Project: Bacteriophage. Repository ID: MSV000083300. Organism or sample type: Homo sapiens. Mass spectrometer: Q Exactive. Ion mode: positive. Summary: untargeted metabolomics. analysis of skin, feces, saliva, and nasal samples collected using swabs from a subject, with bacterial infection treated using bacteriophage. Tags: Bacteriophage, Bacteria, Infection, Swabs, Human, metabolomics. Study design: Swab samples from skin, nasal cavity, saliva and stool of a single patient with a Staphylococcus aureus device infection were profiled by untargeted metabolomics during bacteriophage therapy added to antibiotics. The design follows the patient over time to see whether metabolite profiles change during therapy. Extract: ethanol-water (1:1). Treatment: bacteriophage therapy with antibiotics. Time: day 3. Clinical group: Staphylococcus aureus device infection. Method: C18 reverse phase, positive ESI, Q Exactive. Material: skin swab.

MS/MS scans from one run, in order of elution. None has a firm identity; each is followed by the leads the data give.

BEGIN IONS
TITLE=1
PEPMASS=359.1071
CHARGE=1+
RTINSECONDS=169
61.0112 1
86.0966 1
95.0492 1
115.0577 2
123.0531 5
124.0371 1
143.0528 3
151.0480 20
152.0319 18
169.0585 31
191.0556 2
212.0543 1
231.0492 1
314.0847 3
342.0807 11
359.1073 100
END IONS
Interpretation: Likely formula C13H24N2O4S2 ([M+Na]+, ion C13H24N2NaO4S2+). Likely class: Carboxylic acids and derivatives.
Peak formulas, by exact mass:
  m/z 359.1073 C13H24N2NaO4S2+ precursor
  m/z 342.0807 C13H21NNaO4S2+
  m/z 191.0556 C8H15OS2+
  m/z 169.0585 C5H10N2NaO3+
  m/z 152.0319 C5H7NNaO3+
  m/z 151.0480 C5H8N2NaO2+
  m/z 143.0528 C7H11OS+
  m/z 123.0531 C4H8N2NaO+
  m/z 115.0577 C6H11S+

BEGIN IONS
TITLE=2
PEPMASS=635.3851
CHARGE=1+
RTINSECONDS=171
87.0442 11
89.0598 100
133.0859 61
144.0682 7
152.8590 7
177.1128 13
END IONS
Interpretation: [M+H]+ of C28H58O15, probably HO-PEG14-OH, OCCOCCOCCOCCOCCOCCOCCOCCOCCOCCOCCOCCOCCOCCO. Likely class: Organooxygen compounds.
Structure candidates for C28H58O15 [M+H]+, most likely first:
  HO-PEG14-OH, OCCOCCOCCOCCOCCOCCOCCOCCOCCOCCOCCOCCOCCOCCO (82%)
  none of these (18%)
Peak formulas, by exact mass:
  m/z 177.1128 C8H17O4+ (piece *CCOCCOCCOCCO)
  m/z 133.0859 C6H13O3+ (piece *CCOCCOCCO)
  m/z 89.0598 C4H9O2+ (piece *CCOCCO)
  m/z 87.0442 C4H7O2+

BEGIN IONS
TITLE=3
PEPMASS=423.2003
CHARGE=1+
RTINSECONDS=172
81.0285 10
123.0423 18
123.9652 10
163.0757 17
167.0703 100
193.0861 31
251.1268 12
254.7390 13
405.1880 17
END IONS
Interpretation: Ion formula probably C20H32NaO8+. This scan alone may not settle the call.
Peak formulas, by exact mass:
  m/z 405.1880 C20H30NaO7+
  m/z 193.0861 C11H13O3+
  m/z 167.0703 C9H11O3+
  m/z 163.0757 C10H11O2+
  m/z 123.0423 C5H8NaO2+

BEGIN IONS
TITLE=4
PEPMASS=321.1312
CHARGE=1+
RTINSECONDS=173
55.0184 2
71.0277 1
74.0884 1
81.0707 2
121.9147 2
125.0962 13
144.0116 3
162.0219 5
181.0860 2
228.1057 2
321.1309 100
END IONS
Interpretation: Ion formula probably C15H22NaO6+. This scan alone may not settle the call.
Peak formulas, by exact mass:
  m/z 321.1309 C15H22NaO6+ precursor
  m/z 181.0860 C10H13O3+
  m/z 125.0962 C8H13O+
  m/z 81.0707 C6H9+
  m/z 55.0184 C3H3O+

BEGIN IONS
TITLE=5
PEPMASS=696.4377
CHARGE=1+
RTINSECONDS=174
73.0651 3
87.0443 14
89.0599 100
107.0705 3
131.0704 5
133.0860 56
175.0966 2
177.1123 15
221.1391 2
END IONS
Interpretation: [M+NH4]+ of C30H62O16, probably HO-PEG15-OH, OCCOCCOCCOCCOCCOCCOCCOCCOCCOCCOCCOCCOCCOCCOCCO. Likely class: Organooxygen compounds.
Structure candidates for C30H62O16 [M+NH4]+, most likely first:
  HO-PEG15-OH, OCCOCCOCCOCCOCCOCCOCCOCCOCCOCCOCCOCCOCCOCCOCCO (89%)
  none of these (11%)
Peak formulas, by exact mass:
  m/z 177.1123 C8H17O4+ (piece *CCOCCOCCOCCO)
  m/z 133.0860 C6H13O3+ (piece *CCOCCOCCO)
  m/z 131.0704 C6H11O3+
  m/z 89.0599 C4H9O2+ (piece *CCOCCO)
  m/z 87.0443 C4H7O2+

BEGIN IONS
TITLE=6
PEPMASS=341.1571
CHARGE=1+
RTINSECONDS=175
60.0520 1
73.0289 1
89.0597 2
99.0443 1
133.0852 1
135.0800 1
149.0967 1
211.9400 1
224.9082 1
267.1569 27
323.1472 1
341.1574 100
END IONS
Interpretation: Ion formula probably C15H26NaO7+.
Peak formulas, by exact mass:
  m/z 341.1574 C15H26NaO7+ precursor
  m/z 267.1569 C13H24NaO4+
  m/z 89.0597 C4H9O2+

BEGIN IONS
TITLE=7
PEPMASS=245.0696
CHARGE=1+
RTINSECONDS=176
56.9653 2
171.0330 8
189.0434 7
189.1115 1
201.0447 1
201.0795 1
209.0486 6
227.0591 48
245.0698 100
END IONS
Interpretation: Likely metal adduct ion.

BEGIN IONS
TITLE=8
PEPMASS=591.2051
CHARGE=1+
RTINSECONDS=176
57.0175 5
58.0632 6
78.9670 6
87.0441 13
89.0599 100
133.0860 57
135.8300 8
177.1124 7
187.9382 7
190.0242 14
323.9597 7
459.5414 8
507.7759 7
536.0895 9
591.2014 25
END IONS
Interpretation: Tentatively COc1cc(C(=O)OCC2OC(OCC(CO)Oc3ccc(CCCO)cc3OC)C(O)C(O)C2O)ccc1O or a related isomer (C27H36O13, [M+Na]+).
Structure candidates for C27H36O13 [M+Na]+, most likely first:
  COc1cc(C(=O)OCC2OC(OCC(CO)Oc3ccc(CCCO)cc3OC)C(O)C(O)C2O)ccc1O (52%)
  none of these (48%)
Peak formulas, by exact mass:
  m/z 591.2014 C27H36NaO13+ precursor
  m/z 190.0242 C8H7NaO4+•
  m/z 177.1124 C8H17O4+
  m/z 133.0860 C6H13O3+
  m/z 89.0599 C4H9O2+
  m/z 87.0441 C4H7O2+
